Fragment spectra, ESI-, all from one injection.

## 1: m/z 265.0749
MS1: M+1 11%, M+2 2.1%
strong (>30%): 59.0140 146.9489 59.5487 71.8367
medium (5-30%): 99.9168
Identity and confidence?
Best ion formula, uncertain: C10H17O6S-. A better scan would help confirm this. Some main peaks are unassigned, so the spectrum may be mixed. Retention time: 8.7 min. CE 77.

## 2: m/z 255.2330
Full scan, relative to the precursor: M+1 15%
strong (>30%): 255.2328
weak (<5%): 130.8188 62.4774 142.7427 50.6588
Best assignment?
The ion is C16H31O2-. A better scan would help confirm this. Retention time: 8.7 min. CE 77.

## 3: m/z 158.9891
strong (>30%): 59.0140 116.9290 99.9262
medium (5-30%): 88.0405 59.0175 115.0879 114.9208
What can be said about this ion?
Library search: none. Formula: undetermined. The spectrum may be mixed. Retention time: 8.7 min. CE 77.

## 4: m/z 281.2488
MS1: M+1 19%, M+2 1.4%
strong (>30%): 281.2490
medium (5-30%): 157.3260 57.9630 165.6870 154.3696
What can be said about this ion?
The ion is C18H33O2-. A better scan would help confirm this. Retention time: 8.8 min. CE 77.

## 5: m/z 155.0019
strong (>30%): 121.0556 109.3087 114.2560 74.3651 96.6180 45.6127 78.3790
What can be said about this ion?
Best ion formula, uncertain: C3H7O5S-. A better scan would help confirm this. Some main peaks are unassigned, so the spectrum may be mixed. Retention time: 8.7 min. CE 77.

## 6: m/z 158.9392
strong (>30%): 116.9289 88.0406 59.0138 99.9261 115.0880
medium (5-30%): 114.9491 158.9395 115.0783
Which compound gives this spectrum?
Reads as inorganic or metal-containing ion. A better scan would help confirm this. Confidence 0.78. The spectrum may be mixed. Retention time: 8.8 min. CE 77.

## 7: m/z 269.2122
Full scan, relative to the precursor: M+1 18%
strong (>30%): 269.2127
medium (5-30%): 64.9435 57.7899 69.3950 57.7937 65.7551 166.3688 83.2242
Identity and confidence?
Best ion formula, uncertain: C16H29O3-. A better scan would help confirm this. Some main peaks are unassigned, so the spectrum may be mixed. Retention time: 8.7 min. CE 77.

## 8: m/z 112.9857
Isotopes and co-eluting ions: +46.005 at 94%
strong (>30%): 68.9959 [CF3-]
medium (5-30%): 80.1684 41.9987 77.5826 68.4937 87.4180 80.4210 96.1760
Identity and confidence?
Tentatively Trifluoroacetic acid, O=C(O)C(F)(F)F (C2HF3O2, [M-H]-). Likely class: Carboxylic acids and derivatives. Confidence 0.52. Retention time: 8.7 min. CE 77.
Possible structures for C2HF3O2 [M-H]- (probability): Trifluoroacetic acid, O=C(O)C(F)(F)F (0.52); other (0.48)

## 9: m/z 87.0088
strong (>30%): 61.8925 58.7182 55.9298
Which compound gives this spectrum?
The ion is C3H3O3-. A better scan would help confirm this. Some main peaks are unassigned, so the spectrum may be mixed. Retention time: 8.7 min. CE 77.

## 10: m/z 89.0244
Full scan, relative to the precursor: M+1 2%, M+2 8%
strong (>30%): 89.0245 [C3H5O3- precursor] 43.0190 [C2H3O-]
weak (<5%): 48.2765 55.1723 86.5813
Annotation?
The ion is C3H5O3-. A better scan would help confirm this. Confidence 0.97. Retention time: 8.7 min. CE 77.

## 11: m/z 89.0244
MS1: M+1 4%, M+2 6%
strong (>30%): 89.0246 [C3H5O3- precursor] 43.0190 [C2H3O-]
medium (5-30%): 41.0034 [C2HO-] 49.3341 73.5170
Which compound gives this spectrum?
The ion is C3H5O3-. Confidence 1.00. Retention time: 8.7 min. CE 77.

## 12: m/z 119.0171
strong (>30%): 119.0171 [C4H7O2S- precursor] 76.9702 [CHO2S-]
medium (5-30%): 60.9754 [CHOS-] 63.9346
What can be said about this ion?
The ion is C4H7O2S-. A better scan would help confirm this. Confidence 0.94. The spectrum may be mixed. Retention time: 8.7 min. CE 77.

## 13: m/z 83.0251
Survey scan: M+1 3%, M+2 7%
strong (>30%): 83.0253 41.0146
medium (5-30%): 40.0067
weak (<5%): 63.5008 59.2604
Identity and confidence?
C3H3N2O-; most likely C3H4N2O as [M-H]-. No structure assigned. Confidence 0.98. Retention time: 8.7 min. CE 77.
Possible structures for C3H4N2O [M-H]- (probability): N-cyanoacetamide, CC(=O)NC#N (0.45); other (0.55)

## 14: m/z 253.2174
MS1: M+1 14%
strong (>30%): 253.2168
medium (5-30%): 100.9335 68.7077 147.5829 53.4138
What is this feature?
The ion is C16H29O2-. A better scan would help confirm this. Retention time: 8.7 min. CE 77.

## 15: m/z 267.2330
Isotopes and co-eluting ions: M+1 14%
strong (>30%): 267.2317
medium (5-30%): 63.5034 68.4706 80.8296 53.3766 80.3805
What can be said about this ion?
The ion is C17H31O2-. A better scan would help confirm this. Retention time: 8.6 min. CE 77.

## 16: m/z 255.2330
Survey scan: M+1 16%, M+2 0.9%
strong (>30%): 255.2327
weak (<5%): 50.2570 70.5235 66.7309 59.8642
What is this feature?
The ion is C16H31O2-. A better scan would help confirm this. Retention time: 8.7 min. CE 77.

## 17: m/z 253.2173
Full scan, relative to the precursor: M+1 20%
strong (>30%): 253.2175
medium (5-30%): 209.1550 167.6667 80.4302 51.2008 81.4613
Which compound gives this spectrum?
The ion is C16H29O2-. A better scan would help confirm this. Retention time: 8.7 min. CE 77.

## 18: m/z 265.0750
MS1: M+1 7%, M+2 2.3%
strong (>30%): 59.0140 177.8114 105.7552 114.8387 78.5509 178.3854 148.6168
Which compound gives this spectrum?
Best ion formula, uncertain: C10H17O6S-. A better scan would help confirm this. Some main peaks are unassigned, so the spectrum may be mixed. Retention time: 8.7 min. CE 77.

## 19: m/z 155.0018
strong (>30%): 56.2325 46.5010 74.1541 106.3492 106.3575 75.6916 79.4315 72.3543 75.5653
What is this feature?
Best ion formula, uncertain: C3H7O5S-. A better scan would help confirm this. Some main peaks are unassigned, so the spectrum may be mixed. Retention time: 8.7 min. CE 77.

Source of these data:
Acquired on: Thermo Orbitrap Exploris 240
Preparation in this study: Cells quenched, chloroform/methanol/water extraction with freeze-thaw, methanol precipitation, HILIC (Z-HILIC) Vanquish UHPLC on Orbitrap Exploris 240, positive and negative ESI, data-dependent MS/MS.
Run type: pooled QC
Run details: material: Bacterial cells
Data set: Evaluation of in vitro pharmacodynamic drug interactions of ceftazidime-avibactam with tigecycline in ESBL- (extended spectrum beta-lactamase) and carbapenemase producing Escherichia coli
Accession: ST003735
